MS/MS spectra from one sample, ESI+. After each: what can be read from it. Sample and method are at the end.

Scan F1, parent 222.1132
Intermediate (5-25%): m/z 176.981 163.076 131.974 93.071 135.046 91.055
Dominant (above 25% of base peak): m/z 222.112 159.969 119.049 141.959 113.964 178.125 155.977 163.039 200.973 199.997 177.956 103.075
The ion is C12H16NO3+. A better scan would help confirm this. Some main peaks are unassigned, so the spectrum may be mixed. Observed at 2.2 min.

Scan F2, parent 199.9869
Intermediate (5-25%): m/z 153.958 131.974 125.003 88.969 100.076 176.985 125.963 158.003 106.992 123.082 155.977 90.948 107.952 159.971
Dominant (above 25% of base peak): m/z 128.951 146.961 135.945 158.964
Reads as inorganic or metal-containing ion. (p = 0.80). Observed at 2.2 min.

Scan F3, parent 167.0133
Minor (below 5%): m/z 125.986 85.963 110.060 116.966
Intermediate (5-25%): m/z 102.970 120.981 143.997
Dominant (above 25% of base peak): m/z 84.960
Reads as inorganic or metal-containing ion. (p = 0.80). Observed at 2.2 min.

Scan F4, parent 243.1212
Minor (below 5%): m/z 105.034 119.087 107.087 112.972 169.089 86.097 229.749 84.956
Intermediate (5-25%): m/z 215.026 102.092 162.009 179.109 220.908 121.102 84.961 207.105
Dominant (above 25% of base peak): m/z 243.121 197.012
Fragments with one fitting formula: 86.097 C5H12N+. No formula scored well. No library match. Observed at 2.2 min.

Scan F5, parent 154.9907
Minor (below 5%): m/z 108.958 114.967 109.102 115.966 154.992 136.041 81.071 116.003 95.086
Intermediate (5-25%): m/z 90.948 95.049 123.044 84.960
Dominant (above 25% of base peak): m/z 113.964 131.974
Reads as inorganic or metal-containing ion. (p = 0.80). Observed at 2.3 min.

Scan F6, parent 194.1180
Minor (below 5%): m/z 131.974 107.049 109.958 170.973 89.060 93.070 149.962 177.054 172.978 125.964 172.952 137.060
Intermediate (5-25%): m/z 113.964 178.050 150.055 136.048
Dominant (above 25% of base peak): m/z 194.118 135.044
C11H16NO2+; most likely C11H15NO2 as [M+H]+. No structure assigned. (p = 0.73). Observed at 2.3 min.
Peak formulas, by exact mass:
  107.049 C7H7O+
  135.044 C8H7O2+
  150.055 C8H8NO2+
  194.118 precursor

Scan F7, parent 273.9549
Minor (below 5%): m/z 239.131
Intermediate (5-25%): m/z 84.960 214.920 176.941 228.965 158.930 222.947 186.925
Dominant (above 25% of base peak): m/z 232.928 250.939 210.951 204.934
Reads as inorganic or metal-containing ion. (p = 0.80). Observed at 2.3 min.

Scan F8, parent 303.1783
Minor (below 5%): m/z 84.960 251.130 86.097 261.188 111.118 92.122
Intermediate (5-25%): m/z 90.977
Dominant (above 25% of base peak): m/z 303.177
Fragments with one fitting formula: 111.118 C8H15+, 86.097 C5H12N+. Commonly read as 86.097 (leucine or isoleucine immonium), though other structures fit. No formula scored well. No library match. Observed at 2.3 min.

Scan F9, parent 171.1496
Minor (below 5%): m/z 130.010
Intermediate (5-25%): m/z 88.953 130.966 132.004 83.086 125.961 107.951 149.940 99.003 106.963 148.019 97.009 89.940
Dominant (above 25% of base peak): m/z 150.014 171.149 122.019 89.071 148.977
Tentative composition C9H19N2O+. This ion alone may not settle the call. Some main peaks are unassigned, so the spectrum may be mixed. Observed at 2.3 min.

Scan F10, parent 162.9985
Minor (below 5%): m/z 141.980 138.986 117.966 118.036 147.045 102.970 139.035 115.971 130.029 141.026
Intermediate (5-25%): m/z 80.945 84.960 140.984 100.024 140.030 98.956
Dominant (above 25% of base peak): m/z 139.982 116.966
Reads as inorganic or metal-containing ion. (p = 0.80). Observed at 2.3 min.

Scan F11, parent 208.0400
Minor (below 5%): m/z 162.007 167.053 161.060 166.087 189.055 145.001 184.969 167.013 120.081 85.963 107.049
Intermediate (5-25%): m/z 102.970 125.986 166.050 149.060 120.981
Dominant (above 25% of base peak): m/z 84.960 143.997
Likely calcium adduct ion: CaC7H10N3O2+. (p = 0.80). Observed at 2.3 min.

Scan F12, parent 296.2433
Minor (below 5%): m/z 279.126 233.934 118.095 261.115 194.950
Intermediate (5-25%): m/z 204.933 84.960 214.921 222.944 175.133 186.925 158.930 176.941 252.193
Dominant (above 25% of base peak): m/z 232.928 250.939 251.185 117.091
Reads as inorganic or metal-containing ion. A better scan would help confirm this. (p = 0.78). Observed at 2.4 min.

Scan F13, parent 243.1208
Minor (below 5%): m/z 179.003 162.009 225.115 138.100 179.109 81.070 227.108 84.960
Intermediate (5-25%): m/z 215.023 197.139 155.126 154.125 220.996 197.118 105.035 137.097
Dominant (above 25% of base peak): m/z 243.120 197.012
Fragments with one fitting formula: 81.070 C6H9+. No formula scored well. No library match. Observed at 2.4 min.

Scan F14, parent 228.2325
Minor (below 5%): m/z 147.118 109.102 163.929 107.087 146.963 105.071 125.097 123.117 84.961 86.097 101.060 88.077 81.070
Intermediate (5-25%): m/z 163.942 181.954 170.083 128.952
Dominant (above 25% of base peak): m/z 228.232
Tentative composition C14H30NO+. A better scan would help confirm this. Observed at 2.4 min.

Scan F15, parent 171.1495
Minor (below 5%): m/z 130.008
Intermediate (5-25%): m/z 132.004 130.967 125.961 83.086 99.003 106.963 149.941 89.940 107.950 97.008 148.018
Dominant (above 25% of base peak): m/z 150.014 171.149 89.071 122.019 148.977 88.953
The ion is C9H19N2O+. This ion alone may not settle the call. Some main peaks are unassigned, so the spectrum may be mixed. Observed at 2.4 min.

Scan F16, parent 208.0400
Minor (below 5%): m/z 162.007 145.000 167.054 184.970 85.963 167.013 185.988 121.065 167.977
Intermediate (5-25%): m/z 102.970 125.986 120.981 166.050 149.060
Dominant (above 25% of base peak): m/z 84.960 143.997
Likely calcium adduct ion: CaC7H10N3O2+. (p = 0.80). Observed at 2.4 min.

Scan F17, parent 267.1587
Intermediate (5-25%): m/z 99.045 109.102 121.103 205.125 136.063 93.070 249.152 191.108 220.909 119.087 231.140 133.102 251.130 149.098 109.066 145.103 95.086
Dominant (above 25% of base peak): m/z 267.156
Fragments with one fitting formula: 95.086 C7H11+, 93.070 C7H9+. No formula scored well. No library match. Observed at 2.4 min.

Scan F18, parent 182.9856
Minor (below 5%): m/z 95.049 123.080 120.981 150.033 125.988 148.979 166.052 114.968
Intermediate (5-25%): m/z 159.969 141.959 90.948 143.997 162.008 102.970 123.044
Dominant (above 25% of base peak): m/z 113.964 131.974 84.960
Reads as inorganic or metal-containing ion. (p = 0.80). Observed at 2.4 min.

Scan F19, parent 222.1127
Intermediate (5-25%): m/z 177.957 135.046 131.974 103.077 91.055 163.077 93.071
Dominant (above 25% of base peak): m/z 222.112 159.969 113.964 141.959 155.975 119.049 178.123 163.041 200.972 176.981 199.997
The ion is C12H16NO3+. A better scan would help confirm this. Some main peaks are unassigned, so the spectrum may be mixed. Observed at 2.5 min.

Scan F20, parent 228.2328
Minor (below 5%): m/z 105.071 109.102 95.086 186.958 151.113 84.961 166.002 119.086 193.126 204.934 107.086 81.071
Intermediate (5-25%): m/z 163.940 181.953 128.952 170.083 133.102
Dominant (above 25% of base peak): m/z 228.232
Tentative composition C14H30NO+. Observed at 2.5 min.

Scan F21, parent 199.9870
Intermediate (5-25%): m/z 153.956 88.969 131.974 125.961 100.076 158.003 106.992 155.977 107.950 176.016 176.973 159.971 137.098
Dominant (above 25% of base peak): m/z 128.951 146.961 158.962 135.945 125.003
Reads as inorganic or metal-containing ion. (p = 0.80). Observed at 2.5 min.

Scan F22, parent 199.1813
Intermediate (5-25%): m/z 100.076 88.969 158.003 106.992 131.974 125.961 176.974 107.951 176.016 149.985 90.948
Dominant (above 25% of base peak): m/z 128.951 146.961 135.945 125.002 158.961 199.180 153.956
Tentative composition C11H23N2O+. This spectrum alone may not be enough to confirm it. Some main peaks are unassigned, so the spectrum may be mixed. Observed at 2.5 min.

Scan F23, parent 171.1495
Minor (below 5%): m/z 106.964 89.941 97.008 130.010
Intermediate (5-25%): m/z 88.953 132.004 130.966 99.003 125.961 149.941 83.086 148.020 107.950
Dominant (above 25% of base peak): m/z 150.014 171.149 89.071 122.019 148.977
Tentative composition C9H19N2O+. This ion alone may not settle the call. Some main peaks are unassigned, so the spectrum may be mixed. Observed at 2.5 min.

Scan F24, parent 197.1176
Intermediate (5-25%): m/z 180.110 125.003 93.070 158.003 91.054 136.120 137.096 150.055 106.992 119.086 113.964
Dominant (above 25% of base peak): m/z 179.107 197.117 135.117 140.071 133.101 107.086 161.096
Likely Loliolide, CC1(C)CC(O)CC2(C)OC(=O)C=C12 (C11H16O3, [M+H]+). (p = 0.81). Observed at 2.5 min.
Ranked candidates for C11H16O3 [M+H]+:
  Loliolide, CC1(C)CC(O)CC2(C)OC(=O)C=C12: 0.81
  other: 0.19
Peak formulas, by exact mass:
  91.054 C7H7+
  93.070 C7H9+
  107.086 C8H11+
  119.086 C9H11+
  133.101 C10H13+
  135.117 C10H15+
  137.096 C9H13O+
  161.096 C11H13O+
  179.107 C11H15O2+
  197.117 precursor

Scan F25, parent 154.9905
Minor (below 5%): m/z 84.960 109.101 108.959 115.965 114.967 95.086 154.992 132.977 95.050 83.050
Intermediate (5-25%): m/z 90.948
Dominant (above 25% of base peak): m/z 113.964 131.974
Reads as inorganic or metal-containing ion. (p = 0.80). Observed at 2.5 min.

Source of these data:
Source: Zea mays
Acquired on: Q-Exactive
Study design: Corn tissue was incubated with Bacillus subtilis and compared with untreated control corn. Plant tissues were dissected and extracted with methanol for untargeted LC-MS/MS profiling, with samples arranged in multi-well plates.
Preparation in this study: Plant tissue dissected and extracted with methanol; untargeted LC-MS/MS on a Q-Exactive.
Extract: methanol
Material: corn plant tissue
Treatment: untreated control
Dataset: Corn-Bacillus Interaction V
